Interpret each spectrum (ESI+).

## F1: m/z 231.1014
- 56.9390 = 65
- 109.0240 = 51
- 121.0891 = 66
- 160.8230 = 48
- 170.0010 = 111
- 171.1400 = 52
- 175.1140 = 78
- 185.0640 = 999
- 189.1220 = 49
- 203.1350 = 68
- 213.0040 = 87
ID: The ion is C14H15O3+. This scan alone may not settle the call. Much of the strong signal is not assigned to this ion. Elutes at 634 s.

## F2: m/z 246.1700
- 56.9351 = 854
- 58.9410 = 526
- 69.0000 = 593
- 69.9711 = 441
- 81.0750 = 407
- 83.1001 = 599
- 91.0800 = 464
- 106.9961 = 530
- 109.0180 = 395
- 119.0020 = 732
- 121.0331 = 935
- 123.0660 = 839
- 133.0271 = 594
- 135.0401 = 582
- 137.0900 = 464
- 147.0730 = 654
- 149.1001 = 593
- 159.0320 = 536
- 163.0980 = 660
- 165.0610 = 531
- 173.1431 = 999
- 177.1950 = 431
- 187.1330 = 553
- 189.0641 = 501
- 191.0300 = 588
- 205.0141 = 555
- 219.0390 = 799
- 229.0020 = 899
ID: Best ion formula, uncertain: C12H24NO4+. Much of the strong signal is not assigned to this ion. Elutes at 636 s.

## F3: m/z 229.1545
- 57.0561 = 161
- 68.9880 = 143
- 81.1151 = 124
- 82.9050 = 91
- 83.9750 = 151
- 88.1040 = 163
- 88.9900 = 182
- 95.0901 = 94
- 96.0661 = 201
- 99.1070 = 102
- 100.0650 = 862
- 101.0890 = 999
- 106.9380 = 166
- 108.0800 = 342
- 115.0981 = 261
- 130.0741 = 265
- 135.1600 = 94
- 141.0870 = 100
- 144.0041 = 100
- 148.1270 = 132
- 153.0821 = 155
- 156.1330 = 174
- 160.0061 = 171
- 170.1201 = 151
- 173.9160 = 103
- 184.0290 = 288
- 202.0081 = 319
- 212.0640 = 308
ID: Best ion formula, uncertain: C11H21N2O3+. This scan alone may not settle the call. Much of the strong signal is not assigned to this ion. Elutes at 635 s.

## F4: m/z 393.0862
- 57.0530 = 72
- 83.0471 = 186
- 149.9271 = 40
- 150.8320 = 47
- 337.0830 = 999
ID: Formula candidates: C16H17N4O6S+ 0.14. Elutes at 635 s.

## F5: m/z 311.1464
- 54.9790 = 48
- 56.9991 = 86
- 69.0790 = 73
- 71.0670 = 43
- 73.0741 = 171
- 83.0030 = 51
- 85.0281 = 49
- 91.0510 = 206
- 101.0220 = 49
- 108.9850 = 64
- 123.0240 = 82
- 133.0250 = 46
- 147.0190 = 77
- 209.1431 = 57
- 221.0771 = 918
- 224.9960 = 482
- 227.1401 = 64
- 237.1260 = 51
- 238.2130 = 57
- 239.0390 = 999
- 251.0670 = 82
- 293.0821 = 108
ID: Best ion formula, uncertain: C14H24NaO6+. Much of the strong signal is not assigned to this ion. Elutes at 635 s.

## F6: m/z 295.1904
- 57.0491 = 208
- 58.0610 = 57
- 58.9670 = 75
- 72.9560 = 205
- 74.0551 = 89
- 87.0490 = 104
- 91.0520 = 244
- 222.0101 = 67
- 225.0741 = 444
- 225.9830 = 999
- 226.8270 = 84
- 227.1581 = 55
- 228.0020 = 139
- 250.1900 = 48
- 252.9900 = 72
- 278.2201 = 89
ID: Likely siloxane background ion. This scan alone may not settle the call. Elutes at 636 s.

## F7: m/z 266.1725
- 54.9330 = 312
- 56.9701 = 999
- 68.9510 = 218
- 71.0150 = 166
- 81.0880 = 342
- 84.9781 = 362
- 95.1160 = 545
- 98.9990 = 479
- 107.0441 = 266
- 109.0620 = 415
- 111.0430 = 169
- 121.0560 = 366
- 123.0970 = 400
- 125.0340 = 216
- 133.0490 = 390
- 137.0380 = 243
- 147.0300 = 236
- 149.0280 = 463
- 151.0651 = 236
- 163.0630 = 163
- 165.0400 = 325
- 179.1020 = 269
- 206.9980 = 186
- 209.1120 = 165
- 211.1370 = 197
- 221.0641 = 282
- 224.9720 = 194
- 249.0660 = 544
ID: No annotation. Elutes at 635 s.

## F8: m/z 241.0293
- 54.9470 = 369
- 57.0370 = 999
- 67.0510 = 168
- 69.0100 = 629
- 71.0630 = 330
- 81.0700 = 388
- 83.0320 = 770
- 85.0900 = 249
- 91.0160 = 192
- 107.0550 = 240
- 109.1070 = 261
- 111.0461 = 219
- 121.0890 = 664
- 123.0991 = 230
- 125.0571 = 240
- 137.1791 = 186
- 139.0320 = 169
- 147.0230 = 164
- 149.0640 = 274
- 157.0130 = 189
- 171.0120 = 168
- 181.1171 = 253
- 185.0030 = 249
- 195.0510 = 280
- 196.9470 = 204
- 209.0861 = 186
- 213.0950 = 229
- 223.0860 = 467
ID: Not annotated. Elutes at 634 s.

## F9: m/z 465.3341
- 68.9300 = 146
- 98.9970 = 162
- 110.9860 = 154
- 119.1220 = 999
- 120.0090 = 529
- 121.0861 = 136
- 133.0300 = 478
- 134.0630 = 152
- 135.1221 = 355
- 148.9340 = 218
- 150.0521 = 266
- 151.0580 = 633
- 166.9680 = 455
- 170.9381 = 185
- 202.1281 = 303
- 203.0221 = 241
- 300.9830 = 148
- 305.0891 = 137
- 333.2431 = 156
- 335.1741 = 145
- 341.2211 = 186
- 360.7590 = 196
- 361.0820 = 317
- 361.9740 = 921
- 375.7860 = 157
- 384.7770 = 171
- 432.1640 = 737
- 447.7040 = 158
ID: Best ion formula, uncertain: C26H50KO4+. Another ion of the same compound would help confirm this. Much of the strong signal is not assigned to this ion. Elutes at 635 s.

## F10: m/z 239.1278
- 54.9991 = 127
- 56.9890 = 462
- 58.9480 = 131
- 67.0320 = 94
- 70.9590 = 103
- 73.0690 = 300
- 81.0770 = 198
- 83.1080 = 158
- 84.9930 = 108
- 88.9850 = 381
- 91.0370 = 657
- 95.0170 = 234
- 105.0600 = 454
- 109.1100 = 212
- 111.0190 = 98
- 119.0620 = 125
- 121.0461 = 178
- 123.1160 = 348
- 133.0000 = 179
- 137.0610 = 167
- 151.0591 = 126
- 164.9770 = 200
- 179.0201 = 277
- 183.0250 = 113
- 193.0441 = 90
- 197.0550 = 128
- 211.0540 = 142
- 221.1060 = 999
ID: No annotation. Elutes at 636 s.

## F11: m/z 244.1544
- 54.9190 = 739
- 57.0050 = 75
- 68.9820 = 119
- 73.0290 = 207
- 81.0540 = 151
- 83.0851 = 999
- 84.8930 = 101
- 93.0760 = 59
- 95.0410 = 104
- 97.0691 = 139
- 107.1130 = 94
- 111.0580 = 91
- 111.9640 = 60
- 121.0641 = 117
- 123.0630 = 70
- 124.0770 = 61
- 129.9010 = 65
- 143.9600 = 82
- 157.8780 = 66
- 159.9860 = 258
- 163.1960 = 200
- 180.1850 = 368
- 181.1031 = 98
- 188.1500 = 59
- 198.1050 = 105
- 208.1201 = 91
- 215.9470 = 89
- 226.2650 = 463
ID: Best ion formula, uncertain: C12H22NO4+. Much of the strong signal is not assigned to this ion. Elutes at 636 s.

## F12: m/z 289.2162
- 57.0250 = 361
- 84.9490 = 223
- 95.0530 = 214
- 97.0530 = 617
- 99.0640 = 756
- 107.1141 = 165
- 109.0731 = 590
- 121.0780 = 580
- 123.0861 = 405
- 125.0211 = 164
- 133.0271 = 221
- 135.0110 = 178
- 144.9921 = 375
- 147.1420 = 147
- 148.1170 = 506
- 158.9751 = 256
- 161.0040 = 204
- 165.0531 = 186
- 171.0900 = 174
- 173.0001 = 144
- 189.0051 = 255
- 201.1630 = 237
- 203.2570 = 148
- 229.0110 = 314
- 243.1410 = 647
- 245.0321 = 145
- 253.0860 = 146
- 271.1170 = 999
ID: Best ion formula, uncertain: C19H29O2+. Much of the strong signal is not assigned to this ion. Elutes at 636 s.

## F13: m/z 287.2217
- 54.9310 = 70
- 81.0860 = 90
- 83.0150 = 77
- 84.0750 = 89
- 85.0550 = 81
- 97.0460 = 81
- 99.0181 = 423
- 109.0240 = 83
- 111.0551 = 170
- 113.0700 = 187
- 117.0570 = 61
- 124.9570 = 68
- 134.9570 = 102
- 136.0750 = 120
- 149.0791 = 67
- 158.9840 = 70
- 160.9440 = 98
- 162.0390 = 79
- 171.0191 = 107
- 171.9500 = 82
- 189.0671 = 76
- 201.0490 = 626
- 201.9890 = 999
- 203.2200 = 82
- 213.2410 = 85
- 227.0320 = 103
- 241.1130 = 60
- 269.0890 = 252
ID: Best ion formula, uncertain: C16H31O4+. Much of the strong signal is not assigned to this ion. Elutes at 636 s.

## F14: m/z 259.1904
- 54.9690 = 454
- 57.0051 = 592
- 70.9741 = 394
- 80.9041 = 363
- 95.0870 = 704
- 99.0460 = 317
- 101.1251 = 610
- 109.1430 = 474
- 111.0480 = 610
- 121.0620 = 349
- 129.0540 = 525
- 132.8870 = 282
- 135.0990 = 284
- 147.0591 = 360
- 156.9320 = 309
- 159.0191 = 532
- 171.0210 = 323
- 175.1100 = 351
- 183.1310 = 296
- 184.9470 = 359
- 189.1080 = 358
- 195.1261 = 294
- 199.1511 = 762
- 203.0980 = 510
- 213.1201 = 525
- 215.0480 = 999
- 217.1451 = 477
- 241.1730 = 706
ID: Best ion formula, uncertain: C14H27O4+. Much of the strong signal is not assigned to this ion. Elutes at 636 s.

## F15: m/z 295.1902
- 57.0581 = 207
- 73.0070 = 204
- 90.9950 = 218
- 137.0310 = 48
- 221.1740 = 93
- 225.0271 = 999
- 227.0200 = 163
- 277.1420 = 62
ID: Likely siloxane background ion. This scan alone may not settle the call. Elutes at 634 s.

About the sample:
Sample origin: Homo sapiens
Mass spectrometer: Orbitrap Eclipse
Method: MS/MS in quadrupole linear ion trap
Material: plasma (NIST SRM 1950 reference material)
Dataset: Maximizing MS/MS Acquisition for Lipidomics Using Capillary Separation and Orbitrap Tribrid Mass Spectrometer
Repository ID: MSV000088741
